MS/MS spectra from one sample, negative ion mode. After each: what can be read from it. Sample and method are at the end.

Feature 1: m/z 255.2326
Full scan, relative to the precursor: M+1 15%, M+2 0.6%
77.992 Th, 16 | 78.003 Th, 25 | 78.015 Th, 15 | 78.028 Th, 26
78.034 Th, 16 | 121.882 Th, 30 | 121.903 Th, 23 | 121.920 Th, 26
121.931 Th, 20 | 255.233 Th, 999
Ion formula probably C16H31O2-. RT 3 s.

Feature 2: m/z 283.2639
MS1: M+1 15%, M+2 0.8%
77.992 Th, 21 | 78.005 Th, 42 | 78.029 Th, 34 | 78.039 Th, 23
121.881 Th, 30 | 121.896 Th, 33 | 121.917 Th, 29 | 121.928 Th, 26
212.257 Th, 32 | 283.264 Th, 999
Ion formula probably C18H35O2-. RT 4 s.

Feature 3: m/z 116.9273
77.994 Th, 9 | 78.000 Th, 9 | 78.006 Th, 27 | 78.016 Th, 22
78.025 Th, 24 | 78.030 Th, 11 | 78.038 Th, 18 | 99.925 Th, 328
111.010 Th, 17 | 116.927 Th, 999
Likely inorganic or metal-containing ion. This scan alone may not settle the call. Confidence 0.78. RT 10 s.

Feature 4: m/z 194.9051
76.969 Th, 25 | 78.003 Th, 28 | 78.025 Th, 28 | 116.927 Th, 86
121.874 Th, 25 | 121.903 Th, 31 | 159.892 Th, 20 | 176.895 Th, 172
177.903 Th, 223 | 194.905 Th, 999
Likely inorganic or metal-containing ion. Confidence 0.80. RT 10 s.

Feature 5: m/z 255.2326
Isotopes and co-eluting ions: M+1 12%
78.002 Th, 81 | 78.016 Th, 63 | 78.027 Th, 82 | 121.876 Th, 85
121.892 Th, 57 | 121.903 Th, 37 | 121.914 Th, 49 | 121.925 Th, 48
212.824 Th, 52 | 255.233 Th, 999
Ion formula probably C16H31O2-. RT 80 s.

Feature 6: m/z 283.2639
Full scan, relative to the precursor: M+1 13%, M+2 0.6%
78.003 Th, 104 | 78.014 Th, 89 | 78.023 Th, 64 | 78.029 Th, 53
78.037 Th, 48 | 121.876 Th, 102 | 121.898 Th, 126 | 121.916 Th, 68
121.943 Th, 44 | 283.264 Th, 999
Ion formula probably C18H35O2-. RT 80 s.

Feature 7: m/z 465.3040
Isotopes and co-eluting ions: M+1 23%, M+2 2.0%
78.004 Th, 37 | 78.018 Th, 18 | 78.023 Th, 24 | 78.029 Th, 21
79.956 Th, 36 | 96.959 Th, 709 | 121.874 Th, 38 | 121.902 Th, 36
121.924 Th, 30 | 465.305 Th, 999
Ion formula probably C27H45O4S-. RT 134 s.

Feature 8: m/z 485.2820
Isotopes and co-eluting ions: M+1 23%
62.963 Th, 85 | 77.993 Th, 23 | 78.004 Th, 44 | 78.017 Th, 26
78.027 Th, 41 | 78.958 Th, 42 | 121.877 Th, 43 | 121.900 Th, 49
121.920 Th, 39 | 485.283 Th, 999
Ion formula probably C29H42O4P-. RT 138 s.

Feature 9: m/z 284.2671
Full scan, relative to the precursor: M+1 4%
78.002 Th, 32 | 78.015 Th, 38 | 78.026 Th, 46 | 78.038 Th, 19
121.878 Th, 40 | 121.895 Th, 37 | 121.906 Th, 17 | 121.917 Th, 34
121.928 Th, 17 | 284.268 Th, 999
Ion formula probably C18H35O2-. What was isolated is the M+1 isotope of that ion. RT 142 s.

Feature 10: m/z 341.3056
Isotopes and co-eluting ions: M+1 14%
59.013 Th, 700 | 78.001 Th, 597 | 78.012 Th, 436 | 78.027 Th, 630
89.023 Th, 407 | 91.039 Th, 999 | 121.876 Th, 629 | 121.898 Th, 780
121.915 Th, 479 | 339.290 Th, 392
Composition C21H41O3-; not identified further. Much of the strong signal is not assigned to this ion. RT 142 s.

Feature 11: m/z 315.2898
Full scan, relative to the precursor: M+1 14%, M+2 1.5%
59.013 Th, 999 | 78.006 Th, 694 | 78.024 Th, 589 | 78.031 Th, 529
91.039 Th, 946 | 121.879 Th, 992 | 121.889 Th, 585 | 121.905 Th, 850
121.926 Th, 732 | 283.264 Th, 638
Composition C19H39O3-; not identified further. This scan alone may not settle the call. Much of the strong signal is not assigned to this ion. RT 144 s.

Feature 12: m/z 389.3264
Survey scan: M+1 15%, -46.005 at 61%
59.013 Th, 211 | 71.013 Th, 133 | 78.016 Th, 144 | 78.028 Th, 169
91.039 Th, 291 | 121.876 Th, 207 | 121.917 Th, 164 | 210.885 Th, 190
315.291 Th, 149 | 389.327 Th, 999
Ion formula probably C22H45O5-. RT 146 s.

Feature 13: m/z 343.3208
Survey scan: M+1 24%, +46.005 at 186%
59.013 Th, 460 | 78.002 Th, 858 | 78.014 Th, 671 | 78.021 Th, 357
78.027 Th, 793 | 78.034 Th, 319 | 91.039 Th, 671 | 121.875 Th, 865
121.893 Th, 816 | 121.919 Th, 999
Ion formula probably C21H43O3-. This scan alone may not settle the call. Much of the strong signal is not assigned to this ion. RT 148 s.

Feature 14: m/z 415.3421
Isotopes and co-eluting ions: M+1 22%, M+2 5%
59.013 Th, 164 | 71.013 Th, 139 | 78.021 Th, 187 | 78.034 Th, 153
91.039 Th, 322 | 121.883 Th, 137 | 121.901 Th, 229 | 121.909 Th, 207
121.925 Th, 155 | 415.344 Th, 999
Composition C24H47O5-; not identified further. Much of the strong signal is not assigned to this ion. RT 150 s.

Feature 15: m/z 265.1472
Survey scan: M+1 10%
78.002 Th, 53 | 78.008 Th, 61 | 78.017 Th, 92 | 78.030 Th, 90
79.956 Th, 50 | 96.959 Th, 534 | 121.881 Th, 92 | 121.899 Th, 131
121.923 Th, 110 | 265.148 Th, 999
Composition C12H25O4S-; not identified further. This scan alone may not settle the call. RT 150 s.

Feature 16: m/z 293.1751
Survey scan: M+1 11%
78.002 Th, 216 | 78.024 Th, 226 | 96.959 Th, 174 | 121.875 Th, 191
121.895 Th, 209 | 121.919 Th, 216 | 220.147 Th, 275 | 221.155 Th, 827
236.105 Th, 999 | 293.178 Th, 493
Composition C17H25O4-; not identified further. RT 154 s.

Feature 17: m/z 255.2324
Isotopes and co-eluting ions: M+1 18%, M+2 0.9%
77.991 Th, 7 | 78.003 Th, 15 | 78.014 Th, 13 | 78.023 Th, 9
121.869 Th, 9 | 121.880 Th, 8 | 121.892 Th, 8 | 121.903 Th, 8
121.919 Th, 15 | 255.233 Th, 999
Ion C16H31O2-, likely [M-H]- of C16H32O2; structure open. RT 157 s.

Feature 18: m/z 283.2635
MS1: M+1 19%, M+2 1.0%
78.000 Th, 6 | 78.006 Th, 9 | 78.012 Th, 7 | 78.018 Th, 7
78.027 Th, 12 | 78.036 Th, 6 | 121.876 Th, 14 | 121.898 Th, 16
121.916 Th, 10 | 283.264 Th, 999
Ion formula probably C18H35O2-. RT 157 s.

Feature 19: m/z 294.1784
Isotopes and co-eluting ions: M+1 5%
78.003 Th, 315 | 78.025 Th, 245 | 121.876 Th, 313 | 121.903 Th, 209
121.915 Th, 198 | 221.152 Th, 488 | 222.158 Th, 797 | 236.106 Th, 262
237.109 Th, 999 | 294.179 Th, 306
Composition C17H25O4-; not identified further. What was isolated is the M+1 isotope of that ion. RT 161 s.

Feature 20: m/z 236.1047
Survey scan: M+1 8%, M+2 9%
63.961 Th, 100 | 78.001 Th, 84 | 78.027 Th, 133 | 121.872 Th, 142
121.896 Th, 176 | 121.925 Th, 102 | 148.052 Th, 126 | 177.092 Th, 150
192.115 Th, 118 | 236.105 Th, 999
Precursor loses CO2 to 192.115. RT 168 s.

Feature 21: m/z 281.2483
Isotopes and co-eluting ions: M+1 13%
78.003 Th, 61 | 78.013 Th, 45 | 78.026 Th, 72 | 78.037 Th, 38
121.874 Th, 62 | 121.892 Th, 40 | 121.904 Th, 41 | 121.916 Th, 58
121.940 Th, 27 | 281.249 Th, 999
Ion formula probably C18H33O2-. RT 210 s.

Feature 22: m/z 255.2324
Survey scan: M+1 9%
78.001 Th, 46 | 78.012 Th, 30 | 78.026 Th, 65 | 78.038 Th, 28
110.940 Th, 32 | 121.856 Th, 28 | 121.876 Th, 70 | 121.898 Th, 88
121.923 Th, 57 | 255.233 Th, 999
Ion formula probably C16H31O2-. RT 233 s.

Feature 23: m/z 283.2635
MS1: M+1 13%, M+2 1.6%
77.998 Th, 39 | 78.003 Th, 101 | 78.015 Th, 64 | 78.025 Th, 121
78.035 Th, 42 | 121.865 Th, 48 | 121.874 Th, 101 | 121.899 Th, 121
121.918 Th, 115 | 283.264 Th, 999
Ion formula probably C18H35O2-. RT 233 s.

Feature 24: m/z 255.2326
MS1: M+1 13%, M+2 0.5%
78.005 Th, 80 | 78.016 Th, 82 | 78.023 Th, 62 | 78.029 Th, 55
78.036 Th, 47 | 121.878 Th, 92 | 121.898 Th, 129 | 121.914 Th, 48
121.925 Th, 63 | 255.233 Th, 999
Ion formula probably C16H31O2-. This scan alone may not settle the call. RT 309 s.

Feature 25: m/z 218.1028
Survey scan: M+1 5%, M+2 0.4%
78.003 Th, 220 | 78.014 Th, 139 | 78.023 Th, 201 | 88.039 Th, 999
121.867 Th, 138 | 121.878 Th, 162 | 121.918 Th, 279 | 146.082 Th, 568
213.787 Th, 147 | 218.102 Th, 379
Composition C9H16NO5-; not identified further. This scan alone may not settle the call. RT 362 s.

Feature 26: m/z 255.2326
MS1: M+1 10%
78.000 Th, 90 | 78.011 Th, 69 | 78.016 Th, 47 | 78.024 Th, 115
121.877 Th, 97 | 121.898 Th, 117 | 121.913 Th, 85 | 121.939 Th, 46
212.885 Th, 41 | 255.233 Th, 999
Ion C16H31O2-, likely [M-H]- of C16H32O2; structure open. RT 384 s.

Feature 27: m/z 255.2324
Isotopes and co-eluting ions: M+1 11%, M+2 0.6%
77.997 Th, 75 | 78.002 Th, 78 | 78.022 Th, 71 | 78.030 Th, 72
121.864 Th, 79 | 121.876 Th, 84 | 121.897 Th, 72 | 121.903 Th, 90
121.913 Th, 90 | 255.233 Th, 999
Ion formula probably C16H31O2-. This scan alone may not settle the call. RT 461 s.

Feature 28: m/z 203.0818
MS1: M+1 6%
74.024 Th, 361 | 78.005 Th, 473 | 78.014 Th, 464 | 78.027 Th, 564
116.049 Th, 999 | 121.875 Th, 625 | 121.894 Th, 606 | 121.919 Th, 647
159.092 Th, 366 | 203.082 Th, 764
Ion formula probably C11H11N2O2-. This scan alone may not settle the call. Much of the strong signal is not assigned to this ion. RT 490 s.

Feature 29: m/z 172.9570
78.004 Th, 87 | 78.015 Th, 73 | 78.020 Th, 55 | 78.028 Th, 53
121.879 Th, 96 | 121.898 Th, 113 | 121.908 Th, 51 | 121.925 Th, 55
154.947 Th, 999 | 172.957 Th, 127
Likely inorganic or metal-containing ion. Confidence 0.80. RT 499 s.

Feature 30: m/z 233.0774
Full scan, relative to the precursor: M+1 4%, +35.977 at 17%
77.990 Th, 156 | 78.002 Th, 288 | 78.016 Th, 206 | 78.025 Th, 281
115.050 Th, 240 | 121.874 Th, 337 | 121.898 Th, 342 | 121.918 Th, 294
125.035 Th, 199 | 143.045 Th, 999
Ion formula probably C8H13N2O6-. The call may need more than this one scan. Much of the strong signal is not assigned to this ion. RT 524 s.

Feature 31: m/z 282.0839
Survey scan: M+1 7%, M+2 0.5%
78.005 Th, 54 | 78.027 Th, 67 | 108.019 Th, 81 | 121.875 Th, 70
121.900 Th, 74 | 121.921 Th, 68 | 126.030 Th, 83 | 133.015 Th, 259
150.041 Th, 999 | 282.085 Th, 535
Ion C10H12N5O5-, likely [M-H]- of C10H13N5O5; structure open. This scan alone may not settle the call. Confidence 0.93. RT 544 s.
Possible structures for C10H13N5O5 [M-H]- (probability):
- Guanosine, Nc1nc2c(ncn2C2OC(CO)C(O)C2O)c(=O)[nH]1 (0.25)
- Nc1nc2c(cnn2C2OC(CO)C(O)C2O)c(=O)[nH]1 (0.07)
- Crotonoside, Nc1nc(O)nc2c1ncn2C1OC(CO)C(O)C1O (0.07)
- Nc1nc2c(ncn2CC2OC(O)C(O)C2O)c(=O)[nH]1 (0.05)
- Nc1nc2nn(C3OC(CO)C(O)C3O)cc2c(=O)[nH]1 (0.05)
- other (0.51)
Peaks:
- 282.085 C10H12N5O5- (precursor)
- 150.041 C4H8NO5-
- 133.015 C4H5O5-

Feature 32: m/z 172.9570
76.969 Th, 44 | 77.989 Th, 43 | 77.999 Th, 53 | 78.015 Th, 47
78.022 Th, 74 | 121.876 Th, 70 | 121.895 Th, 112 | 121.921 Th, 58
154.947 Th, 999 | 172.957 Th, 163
Likely inorganic or metal-containing ion. Confidence 0.80. RT 575 s.

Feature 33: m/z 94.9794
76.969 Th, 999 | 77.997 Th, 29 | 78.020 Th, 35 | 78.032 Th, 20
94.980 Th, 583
Likely inorganic or metal-containing ion. Confidence 0.80. RT 622 s.

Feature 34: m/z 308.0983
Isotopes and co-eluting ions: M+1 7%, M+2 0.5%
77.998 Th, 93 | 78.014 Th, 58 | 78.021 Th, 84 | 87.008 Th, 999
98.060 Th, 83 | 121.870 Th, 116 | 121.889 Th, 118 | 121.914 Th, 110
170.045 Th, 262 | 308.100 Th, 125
Composition C11H18NO9-; not identified further. This scan alone may not settle the call. RT 632 s.

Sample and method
Sample origin: Mus musculus
MS platform: Thermo Q Exactive HF hybrid Orbitrap
Sample metadata: treatment: DON (6-diazo-5-oxo-L-norleucine); material: cultured cells; chromatography: HILIC; SeQuant ZIC- pHILIC (150 x 2.1mm, 5um)
Project: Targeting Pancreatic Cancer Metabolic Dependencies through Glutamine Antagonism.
